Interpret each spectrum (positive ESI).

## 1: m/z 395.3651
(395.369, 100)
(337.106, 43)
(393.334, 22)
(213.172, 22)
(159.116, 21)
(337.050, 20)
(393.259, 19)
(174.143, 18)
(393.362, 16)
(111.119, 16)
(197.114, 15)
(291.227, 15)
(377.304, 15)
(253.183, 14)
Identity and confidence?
Best ion formula, uncertain: C29H47+. This scan alone may not settle the call. Some main peaks are unassigned, so the spectrum may be mixed. Observed at 9.0 min.

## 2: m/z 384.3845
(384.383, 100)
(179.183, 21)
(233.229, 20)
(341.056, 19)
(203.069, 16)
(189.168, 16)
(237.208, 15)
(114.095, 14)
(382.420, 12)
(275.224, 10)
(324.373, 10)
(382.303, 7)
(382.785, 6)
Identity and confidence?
Best ion formula, uncertain: C24H50NO2+. This scan alone may not settle the call. Observed at 9.0 min.

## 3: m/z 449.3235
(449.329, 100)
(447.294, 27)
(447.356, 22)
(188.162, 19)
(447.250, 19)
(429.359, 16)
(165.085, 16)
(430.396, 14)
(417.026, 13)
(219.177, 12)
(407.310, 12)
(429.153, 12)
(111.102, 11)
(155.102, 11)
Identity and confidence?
Ion formula C25H46NaO5+; adduct and structure open. Another ion of the same compound would help confirm this. Some main peaks are unassigned, so the spectrum may be mixed. Observed at 8.2 min.

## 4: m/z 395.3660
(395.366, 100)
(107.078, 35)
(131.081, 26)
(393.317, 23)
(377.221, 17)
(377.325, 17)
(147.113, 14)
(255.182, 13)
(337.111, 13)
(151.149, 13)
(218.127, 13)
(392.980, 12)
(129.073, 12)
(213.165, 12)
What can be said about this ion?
Best ion formula, uncertain: C29H47+. This scan alone may not settle the call. Some main peaks are unassigned, so the spectrum may be mixed. Observed at 9.1 min.

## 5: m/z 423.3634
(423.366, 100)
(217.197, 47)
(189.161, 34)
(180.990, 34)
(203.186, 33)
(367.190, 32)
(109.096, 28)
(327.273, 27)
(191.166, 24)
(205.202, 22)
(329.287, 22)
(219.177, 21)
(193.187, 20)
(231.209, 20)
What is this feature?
Best ion formula, uncertain: C30H47O+. This scan alone may not settle the call. Some main peaks are unassigned, so the spectrum may be mixed. Observed at 8.3 min.

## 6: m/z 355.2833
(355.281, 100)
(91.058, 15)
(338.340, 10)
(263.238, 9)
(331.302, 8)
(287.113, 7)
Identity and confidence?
Best ion formula, uncertain: C21H39O4+. Observed at 8.6 min.

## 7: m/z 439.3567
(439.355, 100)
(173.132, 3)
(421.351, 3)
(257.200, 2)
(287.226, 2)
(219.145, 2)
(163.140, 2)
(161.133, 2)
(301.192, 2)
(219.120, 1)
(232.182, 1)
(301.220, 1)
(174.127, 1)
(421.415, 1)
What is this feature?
Best ion formula, uncertain: C30H47O2+. Observed at 8.3 min.

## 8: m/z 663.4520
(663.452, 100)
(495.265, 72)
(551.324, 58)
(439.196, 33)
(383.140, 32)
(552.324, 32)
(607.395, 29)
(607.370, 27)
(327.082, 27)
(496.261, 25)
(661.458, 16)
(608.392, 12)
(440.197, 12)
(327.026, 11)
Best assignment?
Ion C42H64O4P+, likely [M+H]+ of C42H63O4P; structure open. Observed at 8.7 min.

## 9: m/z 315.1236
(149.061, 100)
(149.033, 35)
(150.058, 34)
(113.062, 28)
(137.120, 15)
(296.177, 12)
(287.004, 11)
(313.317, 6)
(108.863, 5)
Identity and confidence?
Best ion formula, uncertain: C18H19O5+. This scan alone may not settle the call. Some main peaks are unassigned, so the spectrum may be mixed. Observed at 8.4 min.

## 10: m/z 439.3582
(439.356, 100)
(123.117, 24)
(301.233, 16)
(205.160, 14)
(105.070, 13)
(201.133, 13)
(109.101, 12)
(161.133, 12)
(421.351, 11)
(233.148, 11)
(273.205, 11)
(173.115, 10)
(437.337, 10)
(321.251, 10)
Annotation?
Best ion formula, uncertain: C30H47O2+. Observed at 8.3 min.

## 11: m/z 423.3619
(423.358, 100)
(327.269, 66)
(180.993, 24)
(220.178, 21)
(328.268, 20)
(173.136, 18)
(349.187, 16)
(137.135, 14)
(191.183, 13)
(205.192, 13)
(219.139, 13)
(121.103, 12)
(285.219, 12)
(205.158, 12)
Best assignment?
Best ion formula, uncertain: C30H47O+. Observed at 8.4 min.

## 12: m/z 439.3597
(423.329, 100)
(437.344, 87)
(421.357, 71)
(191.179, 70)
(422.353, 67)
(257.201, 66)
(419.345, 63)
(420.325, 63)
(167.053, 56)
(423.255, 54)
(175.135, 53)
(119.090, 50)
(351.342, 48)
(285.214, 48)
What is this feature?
Best ion formula, uncertain: C30H47O2+. This scan alone may not settle the call. Observed at 8.3 min.

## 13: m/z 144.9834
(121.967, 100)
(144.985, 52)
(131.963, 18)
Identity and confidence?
Best ion formula, uncertain: C5H2N2NaS+. This scan alone may not settle the call. Observed at 9.0 min.

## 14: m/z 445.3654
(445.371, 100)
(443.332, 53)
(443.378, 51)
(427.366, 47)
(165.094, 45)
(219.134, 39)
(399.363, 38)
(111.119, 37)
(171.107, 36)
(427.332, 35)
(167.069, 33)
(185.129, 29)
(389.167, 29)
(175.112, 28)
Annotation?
Best ion formula, uncertain: C29H49O3+. This scan alone may not settle the call. Some main peaks are unassigned, so the spectrum may be mixed. Observed at 8.5 min.

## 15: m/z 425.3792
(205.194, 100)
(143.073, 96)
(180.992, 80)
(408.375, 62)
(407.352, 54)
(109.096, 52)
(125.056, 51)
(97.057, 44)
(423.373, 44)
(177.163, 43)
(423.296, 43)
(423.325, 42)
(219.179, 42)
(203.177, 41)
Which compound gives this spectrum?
Ion formula C30H49O+; adduct and structure open. This scan alone may not settle the call. Some main peaks are unassigned, so the spectrum may be mixed. Observed at 8.2 min.

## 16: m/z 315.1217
(149.058, 100) C9H9O2+ (piece *CCOC(=O)c1ccccc1)
(277.189, 14)
(287.096, 10)
(277.214, 10)
(280.227, 10)
(209.121, 8)
(313.333, 7)
(271.211, 6)
(279.228, 6)
What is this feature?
Likely Diethylene glycol dibenzoate, O=C(OCCOCCOC(=O)c1ccccc1)c1ccccc1 (C18H18O5, [M+H]+). This scan alone may not settle the call. Estimated probability 0.76. Observed at 8.4 min.
Structure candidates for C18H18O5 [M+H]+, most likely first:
  Diethylene glycol dibenzoate, O=C(OCCOCCOC(=O)c1ccccc1)c1ccccc1: 76%
  not listed: 24%

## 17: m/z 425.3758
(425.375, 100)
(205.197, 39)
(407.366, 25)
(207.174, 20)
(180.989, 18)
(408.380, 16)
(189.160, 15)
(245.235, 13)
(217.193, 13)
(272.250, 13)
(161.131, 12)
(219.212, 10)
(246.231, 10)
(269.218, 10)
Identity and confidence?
Best ion formula, uncertain: C30H49O+. Observed at 8.2 min.

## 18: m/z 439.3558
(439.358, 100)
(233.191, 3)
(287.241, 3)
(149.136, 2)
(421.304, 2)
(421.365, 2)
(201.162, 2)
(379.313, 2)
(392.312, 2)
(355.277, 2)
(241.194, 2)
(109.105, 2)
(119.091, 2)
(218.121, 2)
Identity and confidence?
Best ion formula, uncertain: C30H47O2+. Observed at 8.3 min.

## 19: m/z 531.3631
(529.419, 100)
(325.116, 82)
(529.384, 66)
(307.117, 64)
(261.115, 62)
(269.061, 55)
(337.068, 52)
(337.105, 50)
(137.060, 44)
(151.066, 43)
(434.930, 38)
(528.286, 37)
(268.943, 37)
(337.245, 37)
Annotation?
Best ion formula, uncertain: C30H52NaO6+. Another ion of the same compound would help confirm this. Observed at 8.0 min.

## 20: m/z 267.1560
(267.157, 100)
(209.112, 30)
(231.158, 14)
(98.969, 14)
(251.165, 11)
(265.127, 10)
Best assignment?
Best ion formula, uncertain: C15H23O4+. This scan alone may not settle the call. Observed at 9.1 min.

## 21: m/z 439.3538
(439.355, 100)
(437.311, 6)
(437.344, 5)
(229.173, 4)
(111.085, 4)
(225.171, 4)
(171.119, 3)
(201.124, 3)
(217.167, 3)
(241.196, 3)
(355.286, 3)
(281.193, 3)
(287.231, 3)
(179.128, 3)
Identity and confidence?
Best ion formula, uncertain: C30H47O2+. This scan alone may not settle the call. Observed at 8.2 min.

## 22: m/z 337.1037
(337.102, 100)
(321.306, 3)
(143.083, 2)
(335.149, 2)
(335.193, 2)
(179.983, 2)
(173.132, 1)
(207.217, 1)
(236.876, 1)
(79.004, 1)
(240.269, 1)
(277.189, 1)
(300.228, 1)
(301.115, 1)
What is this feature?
Ion formula C18H18NaO5+; adduct and structure open. Another ion of the same compound would help confirm this. Observed at 8.5 min.

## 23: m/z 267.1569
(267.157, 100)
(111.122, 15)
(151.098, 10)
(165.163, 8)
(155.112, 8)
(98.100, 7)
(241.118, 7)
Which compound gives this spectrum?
Best ion formula, uncertain: C15H23O4+. This scan alone may not settle the call. Observed at 8.0 min.

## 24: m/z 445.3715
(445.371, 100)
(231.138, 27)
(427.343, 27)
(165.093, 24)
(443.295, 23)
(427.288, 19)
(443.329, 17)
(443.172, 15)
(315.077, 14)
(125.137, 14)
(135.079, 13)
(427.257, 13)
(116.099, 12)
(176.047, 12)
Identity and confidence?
Best ion formula, uncertain: C29H49O3+. This scan alone may not settle the call. Observed at 8.6 min.

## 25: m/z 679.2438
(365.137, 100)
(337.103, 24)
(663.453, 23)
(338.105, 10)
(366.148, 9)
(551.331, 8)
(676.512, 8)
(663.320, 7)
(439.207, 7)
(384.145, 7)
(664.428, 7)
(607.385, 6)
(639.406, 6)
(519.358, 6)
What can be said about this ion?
Best ion formula, uncertain: C35H35N8O5S+. Estimated probability 0.60. Observed at 8.8 min.
Structure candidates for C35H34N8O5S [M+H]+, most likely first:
  [C-]#[N+]C(=Cc1cc2c(s1)-c1ccc(N(C)CCOC(=O)NCc3ccc(COc4nc(N)nc5nc[nH]c45)cc3)cc1C2(C)C)C(=O)OC: 20%
  COC(=O)C(C#N)=Cc1cc2c(s1)-c1ccc(N(C)CCOC(=O)NCc3ccc(COc4nc(N)nc5nc[nH]c45)cc3)cc1C2(C)C: 12%
  not listed: 68%

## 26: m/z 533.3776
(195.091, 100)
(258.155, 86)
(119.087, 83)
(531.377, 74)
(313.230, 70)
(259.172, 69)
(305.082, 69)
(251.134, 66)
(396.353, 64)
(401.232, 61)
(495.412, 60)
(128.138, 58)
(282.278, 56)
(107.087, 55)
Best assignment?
Best ion formula, uncertain: C30H54NaO6+. Another ion of the same compound would help confirm this. Observed at 8.3 min.

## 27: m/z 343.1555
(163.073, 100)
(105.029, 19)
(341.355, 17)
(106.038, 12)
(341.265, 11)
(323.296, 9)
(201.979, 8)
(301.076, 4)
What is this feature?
Best ion formula, uncertain: C20H23O5+. This scan alone may not settle the call. Some main peaks are unassigned, so the spectrum may be mixed. Observed at 8.5 min.

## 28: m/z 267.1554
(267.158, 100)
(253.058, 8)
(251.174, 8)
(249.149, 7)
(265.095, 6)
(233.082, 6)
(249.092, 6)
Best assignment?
Best ion formula, uncertain: C15H23O4+. This scan alone may not settle the call. Observed at 9.1 min.

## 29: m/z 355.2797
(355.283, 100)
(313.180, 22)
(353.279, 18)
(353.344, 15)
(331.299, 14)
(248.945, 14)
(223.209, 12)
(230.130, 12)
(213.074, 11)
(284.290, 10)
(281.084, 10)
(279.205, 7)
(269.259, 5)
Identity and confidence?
Best ion formula, uncertain: C21H39O4+. This scan alone may not settle the call. Observed at 8.7 min.

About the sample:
Organism: Homo sapiens
Instrument: maXis
Study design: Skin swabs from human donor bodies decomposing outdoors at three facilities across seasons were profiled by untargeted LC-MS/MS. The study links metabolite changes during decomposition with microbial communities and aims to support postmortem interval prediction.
This injection: extract: 80% methanol; treatment: decomposition of donor body outdoors; method: reverse phase C18, positive ESI, maXis II; material: skin swab; clinical group: deceased
Study: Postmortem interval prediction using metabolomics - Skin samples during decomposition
